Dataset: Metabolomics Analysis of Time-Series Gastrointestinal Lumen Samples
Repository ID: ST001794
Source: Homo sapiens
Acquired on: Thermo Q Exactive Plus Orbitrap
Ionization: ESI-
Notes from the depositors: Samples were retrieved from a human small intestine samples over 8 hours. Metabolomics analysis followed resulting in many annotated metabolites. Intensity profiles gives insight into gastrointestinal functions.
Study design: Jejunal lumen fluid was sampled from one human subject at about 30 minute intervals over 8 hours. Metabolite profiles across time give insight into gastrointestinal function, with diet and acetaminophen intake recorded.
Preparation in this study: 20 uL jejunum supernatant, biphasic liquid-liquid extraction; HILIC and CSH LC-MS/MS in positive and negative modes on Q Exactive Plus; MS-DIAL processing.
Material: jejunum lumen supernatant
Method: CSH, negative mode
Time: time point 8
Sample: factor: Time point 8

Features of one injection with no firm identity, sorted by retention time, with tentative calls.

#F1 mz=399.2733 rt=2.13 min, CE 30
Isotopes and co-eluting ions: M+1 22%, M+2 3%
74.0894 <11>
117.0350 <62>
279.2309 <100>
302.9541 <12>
Tentatively the lipid MG 18:2 (C21H38O4, [M+HCOO]-). Estimated probability 0.59.
Assigned peaks: 279.2309 = C18H31O2- loss of C4H8O4; 117.0350 = C8H5O-

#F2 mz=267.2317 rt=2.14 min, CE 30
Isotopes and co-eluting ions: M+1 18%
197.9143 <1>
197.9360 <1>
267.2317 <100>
Ion formula C17H31O2-; adduct and structure open. A better scan would help confirm this.

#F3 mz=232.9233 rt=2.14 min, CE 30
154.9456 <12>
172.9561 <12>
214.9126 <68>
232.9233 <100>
Reads as inorganic or metal-containing ion. Estimated probability 0.80.

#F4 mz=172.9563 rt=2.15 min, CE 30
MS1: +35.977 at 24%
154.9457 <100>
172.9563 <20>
Best ion formula, uncertain: C7H3Cl2O-. May be an in-source fragment. Estimated probability 0.88.

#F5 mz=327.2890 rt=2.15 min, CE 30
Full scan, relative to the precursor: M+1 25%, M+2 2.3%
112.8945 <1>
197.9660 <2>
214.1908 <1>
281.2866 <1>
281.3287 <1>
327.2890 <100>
Ion formula C20H39O3-; adduct and structure open. A better scan would help confirm this.

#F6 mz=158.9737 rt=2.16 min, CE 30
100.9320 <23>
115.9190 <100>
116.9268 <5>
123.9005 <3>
Reads as inorganic or metal-containing ion. Estimated probability 0.80.

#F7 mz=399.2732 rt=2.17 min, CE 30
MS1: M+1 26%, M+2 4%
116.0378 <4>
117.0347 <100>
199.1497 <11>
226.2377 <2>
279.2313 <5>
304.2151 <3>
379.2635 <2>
Tentatively the lipid MG 18:2 (C21H38O4, [M+HCOO]-). A better scan would help confirm this. Estimated probability 0.55.
Assigned peaks: 279.2313 = C18H31O2- loss of C4H8O4; 117.0347 = C8H5O-

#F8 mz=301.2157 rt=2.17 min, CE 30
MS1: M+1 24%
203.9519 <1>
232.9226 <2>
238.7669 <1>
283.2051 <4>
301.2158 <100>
Likely formula C20H30O2 ([M-H]-, ion C20H29O2-).

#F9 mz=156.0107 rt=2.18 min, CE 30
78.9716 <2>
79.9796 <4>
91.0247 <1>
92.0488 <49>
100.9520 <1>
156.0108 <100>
Tentative formulas, best first: C6H6NO2S- 0.66. The first would be C6H7NO2S as [M-H]-.

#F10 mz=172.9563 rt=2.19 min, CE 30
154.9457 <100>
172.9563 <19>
Best ion formula, uncertain: C7H3Cl2O-. May be an in-source fragment. Estimated probability 0.89.

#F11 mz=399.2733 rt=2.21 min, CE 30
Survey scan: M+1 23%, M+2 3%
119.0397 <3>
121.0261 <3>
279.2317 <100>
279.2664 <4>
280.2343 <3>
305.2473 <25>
Likely the lipid MG 18:2 (C21H38O4, [M+HCOO]-). Estimated probability 0.71.
Assigned peaks: 305.2473 = C20H33O2- loss of C2H6O4; 279.2317 = C18H31O2- loss of C4H8O4

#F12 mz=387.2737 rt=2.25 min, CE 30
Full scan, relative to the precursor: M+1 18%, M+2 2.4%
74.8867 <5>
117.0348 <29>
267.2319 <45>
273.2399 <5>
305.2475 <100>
Likely the lipid MG 17:1 (C20H38O4, [M+HCOO]-). Estimated probability 0.77.
Assigned peaks: 305.2475 = C20H33O2- loss of CH6O4; 273.2399 = C16H33O3- loss of C5H6O3; 267.2319 = C17H31O2- loss of C4H8O4; 117.0348 = C8H5O-

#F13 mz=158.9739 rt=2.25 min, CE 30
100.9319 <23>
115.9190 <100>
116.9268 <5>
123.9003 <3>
Reads as inorganic or metal-containing ion. Estimated probability 0.80.

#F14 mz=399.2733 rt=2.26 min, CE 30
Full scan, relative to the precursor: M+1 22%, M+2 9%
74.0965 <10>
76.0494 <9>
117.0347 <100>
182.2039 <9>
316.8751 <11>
Tentatively the lipid MG 18:2 (C21H38O4, [M+HCOO]-). A better scan would help confirm this. Estimated probability 0.55.
Assigned peaks: 117.0347 = C8H5O-

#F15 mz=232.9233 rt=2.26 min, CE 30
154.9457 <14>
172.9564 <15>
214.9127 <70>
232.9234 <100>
Reads as inorganic or metal-containing ion. Estimated probability 0.80.
